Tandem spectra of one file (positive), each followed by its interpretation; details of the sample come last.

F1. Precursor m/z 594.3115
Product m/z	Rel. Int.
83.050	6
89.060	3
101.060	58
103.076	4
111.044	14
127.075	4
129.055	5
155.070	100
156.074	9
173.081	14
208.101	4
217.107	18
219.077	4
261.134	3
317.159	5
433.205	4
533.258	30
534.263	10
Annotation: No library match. No formula scored well. Small ions: 111.044 C6H7O2+, 101.060 C5H9O2+, 83.050 C5H7O+. RT 5.6 min.

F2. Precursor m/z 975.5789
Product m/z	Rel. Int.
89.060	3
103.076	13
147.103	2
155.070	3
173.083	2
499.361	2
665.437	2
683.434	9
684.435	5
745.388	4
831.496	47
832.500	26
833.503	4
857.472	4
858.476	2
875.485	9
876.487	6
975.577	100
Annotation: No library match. No formula scored well. Small ions: 103.076 C5H11O2+, 89.060 C4H9O2+. RT 7.5 min.

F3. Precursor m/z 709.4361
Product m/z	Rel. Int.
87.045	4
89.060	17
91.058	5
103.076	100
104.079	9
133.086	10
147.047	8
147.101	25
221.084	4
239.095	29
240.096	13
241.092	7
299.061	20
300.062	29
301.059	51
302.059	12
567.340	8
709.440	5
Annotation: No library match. No formula scored well. Small ions: 103.076 C5H11O2+, 89.060 C4H9O2+. RT 7.7 min.

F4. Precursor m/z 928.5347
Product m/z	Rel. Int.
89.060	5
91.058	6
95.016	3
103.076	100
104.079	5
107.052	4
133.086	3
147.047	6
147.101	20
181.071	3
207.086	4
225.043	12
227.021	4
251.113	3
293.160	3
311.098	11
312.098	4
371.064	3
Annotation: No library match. No formula scored well. Small ions: 103.076 C5H11O2+, 89.060 C4H9O2+. RT 8.1 min.

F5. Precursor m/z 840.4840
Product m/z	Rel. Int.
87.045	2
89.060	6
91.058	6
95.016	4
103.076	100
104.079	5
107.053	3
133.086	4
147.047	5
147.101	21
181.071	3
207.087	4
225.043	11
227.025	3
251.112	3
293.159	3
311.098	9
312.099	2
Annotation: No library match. No formula scored well. Small ions: 103.076 C5H11O2+, 89.060 C4H9O2+. RT 8.3 min.

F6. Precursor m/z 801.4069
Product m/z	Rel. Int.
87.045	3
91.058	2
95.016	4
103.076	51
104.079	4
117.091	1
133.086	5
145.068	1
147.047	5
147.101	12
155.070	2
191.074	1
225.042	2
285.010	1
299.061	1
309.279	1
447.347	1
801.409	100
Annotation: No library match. No formula scored well. Small ions: 103.076 C5H11O2+, 87.045 C4H7O2+. RT 8.3 min.

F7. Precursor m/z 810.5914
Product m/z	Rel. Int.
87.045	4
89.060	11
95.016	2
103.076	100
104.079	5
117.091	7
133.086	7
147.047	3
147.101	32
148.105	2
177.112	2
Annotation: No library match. No formula scored well. Small ions: 103.076 C5H11O2+, 89.060 C4H9O2+. RT 8.7 min.

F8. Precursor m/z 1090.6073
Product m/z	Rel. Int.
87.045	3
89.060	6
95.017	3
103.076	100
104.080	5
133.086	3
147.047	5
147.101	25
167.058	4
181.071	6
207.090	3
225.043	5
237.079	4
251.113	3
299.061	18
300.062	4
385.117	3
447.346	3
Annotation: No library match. No formula scored well. Small ions: 103.076 C5H11O2+, 89.060 C4H9O2+. RT 8.8 min.

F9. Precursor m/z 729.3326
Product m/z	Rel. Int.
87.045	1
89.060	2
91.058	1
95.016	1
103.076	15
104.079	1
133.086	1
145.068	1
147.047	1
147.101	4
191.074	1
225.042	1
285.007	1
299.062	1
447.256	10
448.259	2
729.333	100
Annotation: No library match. No formula scored well. Small ions: 103.076 C5H11O2+, 89.060 C4H9O2+. RT 9.3 min.

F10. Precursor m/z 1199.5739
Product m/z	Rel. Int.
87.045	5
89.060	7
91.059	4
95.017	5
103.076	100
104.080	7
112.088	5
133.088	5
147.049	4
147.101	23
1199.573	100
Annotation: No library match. No formula scored well. Small ions: 103.076 C5H11O2+, 89.060 C4H9O2+. RT 9.8 min.

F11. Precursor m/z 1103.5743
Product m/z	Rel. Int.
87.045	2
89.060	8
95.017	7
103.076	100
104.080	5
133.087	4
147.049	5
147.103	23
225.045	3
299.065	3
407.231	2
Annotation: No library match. No formula scored well. Small ions: 103.076 C5H11O2+, 89.060 C4H9O2+. RT 10.6 min.

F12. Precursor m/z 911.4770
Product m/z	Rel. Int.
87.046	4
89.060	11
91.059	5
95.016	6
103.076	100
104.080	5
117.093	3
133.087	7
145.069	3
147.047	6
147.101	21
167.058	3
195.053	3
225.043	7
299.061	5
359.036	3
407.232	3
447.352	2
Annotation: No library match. No formula scored well. Small ions: 103.076 C5H11O2+, 89.060 C4H9O2+. RT 10.7 min.

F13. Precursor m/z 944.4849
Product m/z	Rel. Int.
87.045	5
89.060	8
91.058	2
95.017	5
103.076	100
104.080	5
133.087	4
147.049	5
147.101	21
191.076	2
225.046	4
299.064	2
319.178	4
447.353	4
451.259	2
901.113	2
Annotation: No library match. No formula scored well. Small ions: 103.076 C5H11O2+, 89.060 C4H9O2+. RT 10.8 min.

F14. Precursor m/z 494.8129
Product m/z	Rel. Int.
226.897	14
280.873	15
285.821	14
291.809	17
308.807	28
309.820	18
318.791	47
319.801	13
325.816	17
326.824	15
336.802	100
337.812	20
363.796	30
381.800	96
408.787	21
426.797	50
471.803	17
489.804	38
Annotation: Reads as inorganic or metal-containing ion. RT 10.8 min.

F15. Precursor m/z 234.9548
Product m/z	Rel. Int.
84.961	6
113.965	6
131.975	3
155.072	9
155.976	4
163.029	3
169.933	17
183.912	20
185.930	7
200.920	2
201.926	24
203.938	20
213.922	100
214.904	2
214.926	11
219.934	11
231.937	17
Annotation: Reads as inorganic or metal-containing ion. RT 11.5 min.

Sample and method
Organism: Homo sapiens
Instrument: Q Exactive
Study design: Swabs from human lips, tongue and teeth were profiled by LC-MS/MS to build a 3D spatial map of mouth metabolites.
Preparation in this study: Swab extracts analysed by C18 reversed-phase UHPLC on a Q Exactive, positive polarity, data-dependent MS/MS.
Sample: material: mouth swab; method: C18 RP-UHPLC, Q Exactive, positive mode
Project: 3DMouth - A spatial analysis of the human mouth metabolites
